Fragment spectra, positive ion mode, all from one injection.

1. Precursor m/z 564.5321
55.0550	0.063 "C4H7+"
57.0706	0.060 "C4H9+"
67.0549	0.045 "C5H7+"
69.0704	0.100 "C5H9+"
71.0861	0.037
81.0703	0.110 "C6H9+"
82.0655	0.042 "C5H8N+"
83.0860	0.100 "C6H11+"
90.9770	0.036
93.0703	0.050 "C7H9+"
95.0859	0.099 "C7H11+"
97.0651	0.033
97.1015	0.116 "C7H13+"
100.0761	0.064 "C5H10NO+"
107.0858	0.035
109.1014	0.050 "C8H13+"
111.0807	0.035
111.1171	0.065 "C8H15+"
114.0915	0.030
121.1013	0.068 "C9H13+"
123.1173	0.035
125.0963	0.031
128.1068	0.038
135.1170	0.075 "C10H15+"
149.1323	0.030
247.2417	0.073 "C18H31+"
248.2458	0.052
250.2522	0.083
262.2524	1.000 "C18H32N+"
263.2558	0.189
264.2679	0.031
265.2520	0.060 "C18H33O+"
280.2630	0.079 "C18H34NO+"
282.2784	0.227
283.2818	0.089
349.2111	0.051
Assignment: Ion C36H70NO3+, likely [M+H]+ of C36H69NO3; structure open. Estimated probability 0.86. Observed at 6.6 min.

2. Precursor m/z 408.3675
57.0706	0.050 "C4H9+"
71.0861	0.029
85.1016	0.024
89.0601	0.906
90.0636	0.038
107.0705	0.084 "C4H11O3+"
133.0858	0.464
134.0892	0.034
151.0963	0.086 "C6H15O4+"
177.1119	0.076
195.1225	1.000 "C8H19O5+"
196.1259	0.083
Assignment: [M+NH4]+ of C22H46O5; a weak lead is 2-[2-[2-(2-tetradecoxyethoxy)ethoxy]ethoxy]ethanol, CCCCCCCCCCCCCCOCCOCCOCCOCCO or something close to it. Class: Organooxygen compounds. Estimated probability 0.64. Observed at 6.6 min.
Ranked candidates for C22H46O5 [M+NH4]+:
  2-[2-[2-(2-tetradecoxyethoxy)ethoxy]ethoxy]ethanol, CCCCCCCCCCCCCCOCCOCCOCCOCCO 0.64
  other 0.36

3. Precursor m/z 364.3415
57.0706	0.035
80.9483	0.022
89.0601	0.814
90.0634	0.036
90.9771	0.027
107.0706	0.049 "C4H11O3+"
133.0858	0.146
151.0963	1.000 "C6H15O4+"
152.0996	0.100
Assignment: [M+NH4]+ of C20H42O4; a weak lead is 2-[2-(2-tetradecoxyethoxy)ethoxy]ethanol, CCCCCCCCCCCCCCOCCOCCOCCO or something close to it. Estimated probability 0.58. Observed at 6.6 min.
Ranked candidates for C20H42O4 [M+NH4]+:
  2-[2-(2-tetradecoxyethoxy)ethoxy]ethanol, CCCCCCCCCCCCCCOCCOCCOCCO 0.58
  other 0.42

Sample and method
Species: Homo sapiens
MS platform: Q Exactive
Study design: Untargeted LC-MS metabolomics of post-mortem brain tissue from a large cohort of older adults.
Material: brain tissue
Dataset: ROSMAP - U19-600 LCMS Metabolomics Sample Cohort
